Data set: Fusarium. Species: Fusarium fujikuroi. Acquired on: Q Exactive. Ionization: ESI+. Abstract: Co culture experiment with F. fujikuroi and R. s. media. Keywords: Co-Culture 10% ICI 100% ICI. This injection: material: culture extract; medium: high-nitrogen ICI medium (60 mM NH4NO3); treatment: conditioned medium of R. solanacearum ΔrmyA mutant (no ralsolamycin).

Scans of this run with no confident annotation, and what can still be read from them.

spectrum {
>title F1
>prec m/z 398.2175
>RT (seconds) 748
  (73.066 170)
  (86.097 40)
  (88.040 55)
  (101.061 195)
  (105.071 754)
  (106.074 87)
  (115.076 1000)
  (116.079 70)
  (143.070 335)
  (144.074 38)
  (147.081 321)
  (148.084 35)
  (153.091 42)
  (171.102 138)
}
Formula candidates: C20H32NO7+ (score 0.71, explains 86%). If C20H32NO7+: peaks explained: 171.102 C9H15O3+, 153.091 C9H13O2+, 147.081 C10H11O+, 115.076 C6H11O2+, 105.071 C8H9+, 101.061 C5H9O2+, 73.066 C4H9O+.

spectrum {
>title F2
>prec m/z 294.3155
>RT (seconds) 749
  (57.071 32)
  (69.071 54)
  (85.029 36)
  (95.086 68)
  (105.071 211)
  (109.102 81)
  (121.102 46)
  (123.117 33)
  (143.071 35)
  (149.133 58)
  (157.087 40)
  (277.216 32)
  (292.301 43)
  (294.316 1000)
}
Formula candidates: C20H40N+ (score 0.74, explains 70%). If C20H40N+: assigned ions: 149.133 C11H17+, 123.117 C9H15+, 121.102 C9H13+, 109.102 C8H13+, 95.086 C7H11+, 69.071 C5H9+, 57.071 C4H9+.

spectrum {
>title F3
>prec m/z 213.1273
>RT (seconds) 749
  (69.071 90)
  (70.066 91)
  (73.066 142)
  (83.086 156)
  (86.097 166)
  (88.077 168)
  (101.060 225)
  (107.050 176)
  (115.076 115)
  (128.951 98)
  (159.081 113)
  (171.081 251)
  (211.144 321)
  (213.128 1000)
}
Losses from the precursor: C3H6 to 171.081. By mass alone: 107.050 C7H7O+, 83.086 C6H11+, 73.066 C4H9O+, 69.071 C5H9+.

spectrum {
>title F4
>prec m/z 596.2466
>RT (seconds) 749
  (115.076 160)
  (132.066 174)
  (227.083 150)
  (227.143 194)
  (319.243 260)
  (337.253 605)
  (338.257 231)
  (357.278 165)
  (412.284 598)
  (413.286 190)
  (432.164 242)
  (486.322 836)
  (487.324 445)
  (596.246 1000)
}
By mass alone: 132.066 C5H10NO3+.

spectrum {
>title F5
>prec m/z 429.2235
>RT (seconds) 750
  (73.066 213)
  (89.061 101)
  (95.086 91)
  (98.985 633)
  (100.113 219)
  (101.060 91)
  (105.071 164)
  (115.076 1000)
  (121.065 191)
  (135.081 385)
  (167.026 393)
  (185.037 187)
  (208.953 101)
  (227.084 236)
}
By mass alone: 105.071 C8H9+, 100.113 C6H14N+, 95.086 C7H11+, 89.061 C4H9O2+, 73.066 C4H9O+.

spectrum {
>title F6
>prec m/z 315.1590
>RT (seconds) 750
  (55.055 40) <C4H7+>
  (73.066 48) <C4H9O+>
  (83.050 356) <C5H7O+>
  (87.045 56) <C4H7O2+>
  (97.102 49) <C7H13+>
  (101.061 44) <C5H9O2+>
  (105.071 1000) <C8H9+>
  (106.074 87)
  (111.045 33)
  (115.039 64) <C5H7O3+>
  (115.076 94) <C6H11O2+>
  (125.060 100) <C7H9O2+>
  (165.091 35)
  (315.160 75) <C19H23O4+ (precursor)>
}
C19H23O4+; most likely C19H22O4 as [M+H]+. No structure assigned.

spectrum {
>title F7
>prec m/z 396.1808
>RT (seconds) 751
  (73.066 160) <C4H9O+>
  (86.097 78) <C5H12N+>
  (101.060 184) <C5H9O2+>
  (105.071 901) <C8H9+>
  (115.076 1000) <C6H11O2+>
  (122.024 86) <C6H4NO2+>
  (143.071 476)
  (147.081 311) <C10H11O+>
  (160.088 70)
  (171.102 128) <C9H15O3+>
  (191.106 64) <C12H15O2+>
  (336.160 79) <C21H22NO3+ loss of C2H4O2>
  (377.263 672)
  (378.264 182)
}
Tentative composition C23H26NO5+. A better scan would help confirm this.

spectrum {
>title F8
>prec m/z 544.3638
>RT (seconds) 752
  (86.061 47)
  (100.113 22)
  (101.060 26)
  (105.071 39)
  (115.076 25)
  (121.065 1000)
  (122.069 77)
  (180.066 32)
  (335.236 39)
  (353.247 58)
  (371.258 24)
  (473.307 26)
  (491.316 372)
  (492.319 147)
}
Formula candidates: C32H50NO6+ (score 0.52, explains 81%). If C32H50NO6+: assigned ions: 491.316 C32H43O4+, 353.247 C24H33O2+, 121.065 C8H9O+.

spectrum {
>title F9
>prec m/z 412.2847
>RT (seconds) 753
  (73.066 237) <C4H9O+>
  (76.040 403) <C2H6NO2+>
  (95.086 238) <C7H11+>
  (100.113 374) <C6H14N+>
  (105.071 1000) <C8H9+>
  (115.076 398) <C6H11O2+>
  (143.071 345)
  (158.081 283) <C7H12NO3+>
  (209.133 244) <C16H17+>
  (239.106 244) <C16H15O2+>
  (319.241 386) <C24H31+ loss of C2H7NO3>
  (324.327 272)
  (337.253 573) <C24H33O+ loss of C2H5NO2>
  (412.285 409) <C26H38NO3+ (precursor)>
}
C26H38NO3+; most likely C26H41NO5 as [M+H-2H2O]+. No structure assigned.

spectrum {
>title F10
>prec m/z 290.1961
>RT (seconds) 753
  (55.055 189) <C4H7+>
  (69.071 65) <C5H9+>
  (71.050 73) <C4H7O+>
  (73.066 57) <C4H9O+>
  (95.086 64) <C7H11+>
  (97.102 1000) <C7H13+>
  (98.105 75)
  (99.045 52) <C5H7O2+>
  (101.060 79) <C5H9O2+>
  (105.070 124) <C8H9+>
  (119.086 59) <C9H11+>
  (121.102 114) <C9H13+>
  (146.027 69)
  (195.102 83) <C11H15O3+ loss of C3H13NO2>
}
C14H28NO5+; most likely C14H24O5 as [M+NH4]+. No structure assigned.

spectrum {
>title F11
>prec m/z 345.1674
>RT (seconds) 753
  (69.071 157) <C5H9+>
  (73.066 149) <C4H9O+>
  (89.061 519)
  (95.087 152) <C7H11+>
  (105.071 239) <C8H9+>
  (109.102 144) <C8H13+>
  (115.076 176) <C6H11O2+>
  (133.086 335)
  (143.070 184)
  (165.091 120) <C10H13O2+>
  (183.117 193) <C14H15+>
  (211.112 244) <C15H15O+>
  (243.138 123)
  (345.167 1000) <C18H26NaO5+ (precursor)>
}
Tentative composition C18H26NaO5+. This ion alone may not settle the call.

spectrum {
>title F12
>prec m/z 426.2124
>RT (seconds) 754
  (73.066 107) <C4H9O+>
  (89.061 152) <C4H9O2+>
  (95.086 91) <C7H11+>
  (100.113 68) <C6H14N+>
  (101.061 93) <C5H9O2+>
  (105.071 571) <C8H9+>
  (109.102 82) <C8H13+>
  (115.076 255) <C6H11O2+>
  (117.055 537) <C5H9O3+>
  (121.065 68) <C8H9O+>
  (143.071 1000)
  (144.074 72)
  (149.132 70) <C11H17+>
  (205.195 246) <C15H25+>
}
Tentative composition C21H32NO8+.

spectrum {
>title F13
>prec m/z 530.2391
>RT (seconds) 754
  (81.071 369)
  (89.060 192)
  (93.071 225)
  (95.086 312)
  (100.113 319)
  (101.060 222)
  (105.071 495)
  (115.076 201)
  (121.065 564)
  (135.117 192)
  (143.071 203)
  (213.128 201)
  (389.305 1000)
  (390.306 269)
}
By mass alone: 135.117 C10H15+, 105.071 C8H9+, 101.060 C5H9O2+, 100.113 C6H14N+, 95.086 C7H11+, 93.071 C7H9+, 89.060 C4H9O2+, 81.071 C6H9+. Possible markers: 89.060 (polyethylene glycol unit).

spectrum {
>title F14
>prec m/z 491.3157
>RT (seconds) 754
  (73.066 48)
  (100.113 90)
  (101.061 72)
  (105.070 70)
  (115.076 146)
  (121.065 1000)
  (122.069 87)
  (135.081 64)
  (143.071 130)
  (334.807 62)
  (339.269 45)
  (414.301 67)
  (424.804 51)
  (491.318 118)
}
By mass alone: 105.070 C8H9+, 101.061 C5H9O2+, 100.113 C6H14N+.

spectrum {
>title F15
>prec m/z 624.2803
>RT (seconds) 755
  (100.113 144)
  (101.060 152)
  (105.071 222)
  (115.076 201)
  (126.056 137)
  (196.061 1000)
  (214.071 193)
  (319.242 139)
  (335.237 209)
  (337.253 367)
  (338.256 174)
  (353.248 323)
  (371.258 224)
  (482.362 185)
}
By mass alone: 105.071 C8H9+, 100.113 C6H14N+. Formula candidates: C34H42NO10+ (score 0.26, explains 91%); C27H47NO13P+ (score 0.11, explains 95%).

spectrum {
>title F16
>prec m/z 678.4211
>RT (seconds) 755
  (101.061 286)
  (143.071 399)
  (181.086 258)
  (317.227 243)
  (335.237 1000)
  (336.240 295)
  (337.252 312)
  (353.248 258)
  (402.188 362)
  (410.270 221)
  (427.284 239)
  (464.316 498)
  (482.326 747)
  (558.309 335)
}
Formula candidates: C37H60NO10+ (score 0.79, explains 95%). If C37H60NO10+: peaks explained: 427.284 C27H39O4+, 410.270 C26H36NO3+, 353.248 C24H33O2+, 337.252 C24H33O+, 335.237 C24H31O+, 317.227 C24H29+, 181.086 C10H13O3+, 101.061 C5H9O2+.

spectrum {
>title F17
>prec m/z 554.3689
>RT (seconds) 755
  (87.045 314) <C4H7O2+>
  (105.071 203) <C8H9+>
  (115.076 583) <C6H11O2+>
  (134.097 200)
  (135.117 194) <C10H15+>
  (143.071 442)
  (213.128 198) <C15H17O+>
  (227.084 213)
  (239.107 231) <C16H15O2+>
  (321.258 449)
  (339.269 820)
  (340.271 196)
  (431.315 1000) <C27H43O4+>
  (432.319 302)
}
Tentative composition C30H52NO8+.

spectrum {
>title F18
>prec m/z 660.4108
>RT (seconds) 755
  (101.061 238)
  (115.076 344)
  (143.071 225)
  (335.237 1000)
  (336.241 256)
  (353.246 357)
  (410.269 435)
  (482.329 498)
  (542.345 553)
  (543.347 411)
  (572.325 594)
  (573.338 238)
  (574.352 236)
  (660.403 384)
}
By mass alone: 101.061 C5H9O2+.

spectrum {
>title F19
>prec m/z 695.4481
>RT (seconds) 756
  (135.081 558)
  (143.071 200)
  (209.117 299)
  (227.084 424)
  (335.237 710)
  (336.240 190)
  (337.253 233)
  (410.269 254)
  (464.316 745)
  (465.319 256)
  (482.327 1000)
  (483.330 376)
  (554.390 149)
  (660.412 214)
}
Losses from the precursor: H2O + NH3 to 660.412.

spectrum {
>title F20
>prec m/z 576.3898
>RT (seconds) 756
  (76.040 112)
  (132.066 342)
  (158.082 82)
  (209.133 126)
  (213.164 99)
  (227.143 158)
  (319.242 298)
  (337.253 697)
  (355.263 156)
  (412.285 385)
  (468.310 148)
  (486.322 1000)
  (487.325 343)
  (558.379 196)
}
Formula candidates: C33H54NO7+ (score 0.89, explains 88%). If C33H54NO7+: fragments: 558.379 C33H52NO6+, 486.322 C29H44NO5+, 412.285 C26H38NO3+, 355.263 C24H35O2+, 337.253 C24H33O+, 227.143 C16H19O+, 213.164 C16H21+, 209.133 C16H17+, 158.082 C7H12NO3+, 132.066 C5H10NO3+, 76.040 C2H6NO2+.

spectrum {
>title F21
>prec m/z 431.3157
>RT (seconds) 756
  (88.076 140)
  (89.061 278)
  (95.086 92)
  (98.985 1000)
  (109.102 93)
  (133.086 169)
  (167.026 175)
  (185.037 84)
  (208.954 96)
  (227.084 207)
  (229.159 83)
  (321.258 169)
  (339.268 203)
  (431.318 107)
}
By mass alone: 109.102 C8H13+, 95.086 C7H11+, 89.061 C4H9O2+, 88.076 C4H10NO+. Possible markers: 89.061 (polyethylene glycol unit).

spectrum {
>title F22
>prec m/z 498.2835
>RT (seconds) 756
  (59.050 110) <C3H7O+>
  (87.045 323) <C4H7O2+>
  (88.040 523) <C3H6NO2+>
  (100.113 174) <C6H14N+>
  (101.060 111) <C5H9O2+>
  (105.071 252) <C8H9+>
  (106.051 205) <C3H8NO3+>
  (115.076 165) <C6H11O2+>
  (155.011 295) <C3H8O5P+>
  (173.021 124) <C3H10O6P+>
  (313.274 1000) <C19H37O3+>
  (314.278 215)
  (326.269 97) <C19H36NO3+>
  (357.279 169)
}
Probably LPS 16:0, C22H44NO9P, as [M+H]+.

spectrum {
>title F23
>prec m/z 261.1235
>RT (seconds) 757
  (73.066 210) <C4H9O+>
  (86.061 407) <C4H8NO+>
  (105.071 135) <C8H9+>
  (114.055 115) <C5H8NO2+>
  (120.081 1000) <C8H10N+>
  (121.085 107)
  (134.097 115) <C9H12N+>
  (145.050 99)
  (187.111 147)
  (189.076 183)
  (215.119 118) <C13H15N2O+ loss of CH2O2>
  (219.174 77)
  (233.129 122) <C13H17N2O2+ loss of CO>
  (261.124 920) <C14H17N2O3+ (precursor)>
}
[M+H]+ of C14H16N2O3; a weak lead is cyclo(Phe-4-Hyp), O=C1C(Cc2ccccc2)N=C(O)C2CC(O)CN12 or something close to it. Class: Carboxylic acids and derivatives.
Candidates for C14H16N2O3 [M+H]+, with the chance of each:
cyclo(Phe-4-Hyp), O=C1C(Cc2ccccc2)N=C(O)C2CC(O)CN12, p=0.17
cyclo(-L-Phe-D-6-Hyp), O=C1C(Cc2ccccc2)N=C(O)C2(O)CCCN12, p=0.07
not listed, p=0.76

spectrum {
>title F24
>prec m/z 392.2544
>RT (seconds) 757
  (57.071 175) <C4H9+>
  (71.087 79) <C5H11+>
  (115.076 41) <C6H11O2+>
  (143.071 101)
  (149.024 521) <C8H5O3+>
  (150.027 52)
  (167.034 42) <C8H7O4+>
  (207.113 61) <C11H15N2O2+>
  (308.197 474) <C16H26N3O3+ loss of C5H8O>
  (309.200 80)
  (374.244 178) <C21H32N3O3+ loss of H2O>
  (375.247 43)
  (376.259 1000)
  (377.263 167)
}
Tentative composition C21H34N3O4+. The call may need more than this one scan.

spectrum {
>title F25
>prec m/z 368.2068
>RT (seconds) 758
  (73.066 693) <C4H9O+>
  (91.055 253) <C7H7+>
  (95.086 42) <C7H11+>
  (101.060 206) <C5H9O2+>
  (105.071 1000) <C8H9+>
  (106.074 108)
  (115.076 502) <C6H11O2+>
  (137.060 213) <C8H9O2+>
  (143.071 890)
  (144.074 70)
  (165.052 59)
  (191.107 131) <C12H15O2+>
  (209.117 96) <C12H17O3+>
  (237.110 141)
}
C19H30NO6+; most likely C19H26O6 as [M+NH4]+. No structure assigned.

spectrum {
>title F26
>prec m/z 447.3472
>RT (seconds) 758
  (73.066 355) <C4H9O+>
  (74.097 309)
  (100.113 650)
  (101.060 816) <C5H9O2+>
  (105.071 438) <C8H9+>
  (109.102 317) <C8H13+>
  (115.076 831) <C6H11O2+>
  (127.076 461) <C7H11O2+>
  (143.071 509)
  (171.102 302) <C9H15O3+>
  (185.118 296) <C10H17O3+>
  (339.269 530)
  (357.279 637) <C24H37O2+ loss of C4H10O2>
  (447.348 1000) <C28H47O4+ (precursor)>
}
[M+H-H2O]+ of C28H48O5; a weak lead is CCC(O)COC(=O)CCC(C)C1CCC2C3CCC4CC(O)CCC4(C)C3CC(O)C12C or something close to it. Class: Steroids and steroid derivatives.

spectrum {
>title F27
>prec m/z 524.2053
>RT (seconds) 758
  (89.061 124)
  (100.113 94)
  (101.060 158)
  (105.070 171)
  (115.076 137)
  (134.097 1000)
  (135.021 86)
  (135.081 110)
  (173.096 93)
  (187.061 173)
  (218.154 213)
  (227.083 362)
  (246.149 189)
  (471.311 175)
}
By mass alone: 134.097 C9H12N+, 105.070 C8H9+, 101.060 C5H9O2+, 100.113 C6H14N+, 89.061 C4H9O2+.

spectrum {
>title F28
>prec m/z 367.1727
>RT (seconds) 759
  (73.066 578) <C4H9O+>
  (91.055 218) <C7H7+>
  (101.060 283) <C5H9O2+>
  (105.071 1000) <C8H9+>
  (106.074 59)
  (115.076 605) <C6H11O2+>
  (137.060 167) <C8H9O2+>
  (143.071 782)
  (153.053 61) <C6H10NaO3+>
  (165.052 127) <C7H10NaO3+>
  (191.107 101) <C12H15O2+>
  (209.118 80) <C12H17O3+>
  (237.110 268) <C11H18NaO4+>
  (367.173 872) <C17H28NaO7+ (precursor)>
}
C17H28NaO7+; most likely C17H28O7 as [M+Na]+. No structure assigned. This ion alone may not settle the call.

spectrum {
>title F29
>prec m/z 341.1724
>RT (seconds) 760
  (81.071 123) <C6H9+>
  (95.086 119) <C7H11+>
  (105.071 262) <C8H9+>
  (119.086 1000) <C9H11+>
  (163.112 112) <C11H15O+>
  (171.081 160) <C12H11O+>
  (173.096 423) <C12H13O+>
  (211.112 138) <C15H15O+>
  (213.128 553) <C15H17O+>
  (243.159 129)
  (271.131 773) <C15H20NaO3+ loss of C4H6O>
  (272.134 135)
  (339.178 132)
  (341.172 440) <C19H26NaO4+ (precursor)>
}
C19H26NaO4+; most likely C19H26O4 as [M+Na]+. No structure assigned.
